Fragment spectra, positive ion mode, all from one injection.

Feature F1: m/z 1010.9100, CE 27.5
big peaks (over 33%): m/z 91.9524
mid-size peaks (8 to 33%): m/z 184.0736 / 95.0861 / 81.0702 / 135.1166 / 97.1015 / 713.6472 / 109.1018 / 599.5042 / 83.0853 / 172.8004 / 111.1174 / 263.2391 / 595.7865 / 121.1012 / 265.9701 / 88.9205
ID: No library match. Formula: undetermined. By mass alone: 111.1174 C8H15+, 109.1018 C8H13+, 97.1015 C7H13+, 95.0861 C7H11+, 83.0853 C6H11+, 81.0702 C6H9+. Observed at 1308 s.

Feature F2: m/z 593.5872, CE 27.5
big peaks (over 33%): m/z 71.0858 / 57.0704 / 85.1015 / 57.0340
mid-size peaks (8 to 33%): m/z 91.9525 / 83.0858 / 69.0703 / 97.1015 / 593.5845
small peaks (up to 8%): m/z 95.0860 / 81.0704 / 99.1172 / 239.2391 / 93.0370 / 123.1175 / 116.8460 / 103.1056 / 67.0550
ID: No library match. Ranked ion formulas (unconfirmed): C39H77O3+ (score 0.86, explains 80%). If right, neutral C39H76O3, [M+H]+. Under C39H77O3+: fragment formulas: 239.2391 C16H31O+, 123.1175 C9H15+, 99.1172 C7H15+, 97.1015 C7H13+, 95.0860 C7H11+, 85.1015 C6H13+, 83.0858 C6H11+, 81.0704 C6H9+, 71.0858 C5H11+, 69.0703 C5H9+, 57.0704 C4H9+, 57.0340 C3H5O+. Observed at 1308 s.

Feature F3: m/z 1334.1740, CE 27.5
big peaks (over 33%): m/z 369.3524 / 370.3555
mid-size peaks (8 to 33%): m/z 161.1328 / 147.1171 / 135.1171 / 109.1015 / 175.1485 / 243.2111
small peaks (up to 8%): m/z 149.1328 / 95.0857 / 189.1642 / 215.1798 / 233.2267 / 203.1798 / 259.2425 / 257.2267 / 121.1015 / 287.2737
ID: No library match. Formula: undetermined. By mass alone: 161.1328 C12H17+, 149.1328 C11H17+, 147.1171 C11H15+, 135.1171 C10H15+, 109.1015 C8H13+, 95.0857 C7H11+. The spectrum may be mixed. Observed at 1308 s.

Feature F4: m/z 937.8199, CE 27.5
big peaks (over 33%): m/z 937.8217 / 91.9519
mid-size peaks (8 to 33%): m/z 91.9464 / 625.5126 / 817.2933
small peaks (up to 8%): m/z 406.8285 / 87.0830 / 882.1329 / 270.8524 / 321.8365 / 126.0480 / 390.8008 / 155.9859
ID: The ion is C59H110NaO6+. Another ion of the same compound would help confirm this. Observed at 1310 s.

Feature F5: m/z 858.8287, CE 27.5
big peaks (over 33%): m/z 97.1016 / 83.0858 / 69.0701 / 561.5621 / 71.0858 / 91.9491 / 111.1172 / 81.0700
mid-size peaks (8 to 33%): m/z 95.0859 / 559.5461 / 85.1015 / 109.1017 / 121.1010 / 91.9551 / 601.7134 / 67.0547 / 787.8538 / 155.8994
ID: Best ion formula, uncertain: C56H108NO4+. Another ion of the same compound would help confirm this. Observed at 1310 s.
Peak assignments: 561.5621 C38H73O2+ | 559.5461 C38H71O2+ | 121.1010 C9H13+ | 111.1172 C8H15+ | 109.1017 C8H13+ | 97.1016 C7H13+ | 95.0859 C7H11+ | 85.1015 C6H13+ | 83.0858 C6H11+ | 81.0700 C6H9+ | 71.0858 C5H11+ | 69.0701 C5H9+ | 67.0547 C5H7+

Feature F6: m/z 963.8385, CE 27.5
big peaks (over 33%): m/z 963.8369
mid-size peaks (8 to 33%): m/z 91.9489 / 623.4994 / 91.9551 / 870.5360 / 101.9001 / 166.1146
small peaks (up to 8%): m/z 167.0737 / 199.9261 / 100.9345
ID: The ion is C61H112NaO6+. A better scan would help confirm this. Observed at 1310 s.

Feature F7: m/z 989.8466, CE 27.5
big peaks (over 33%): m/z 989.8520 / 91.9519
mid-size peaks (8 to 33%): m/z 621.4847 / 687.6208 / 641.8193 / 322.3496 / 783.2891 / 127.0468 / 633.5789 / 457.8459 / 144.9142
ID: The ion is C63H114NaO6+. A better scan would help confirm this. Observed at 1310 s.

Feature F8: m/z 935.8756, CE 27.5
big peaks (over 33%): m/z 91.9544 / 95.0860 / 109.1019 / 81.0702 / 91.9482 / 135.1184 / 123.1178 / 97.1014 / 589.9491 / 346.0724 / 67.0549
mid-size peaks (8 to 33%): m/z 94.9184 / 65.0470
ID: Best ion formula, uncertain: C58H115N2O6+. Another ion of the same compound would help confirm this. Observed at 1311 s.
Peak assignments: 135.1184 C10H15+ | 123.1178 C9H15+ | 109.1019 C8H13+ | 97.1014 C7H13+ | 95.0860 C7H11+ | 81.0702 C6H9+ | 67.0549 C5H7+

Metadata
MS platform: Thermo Q Exactive Orbitrap
Run type: pooled QC
Sample: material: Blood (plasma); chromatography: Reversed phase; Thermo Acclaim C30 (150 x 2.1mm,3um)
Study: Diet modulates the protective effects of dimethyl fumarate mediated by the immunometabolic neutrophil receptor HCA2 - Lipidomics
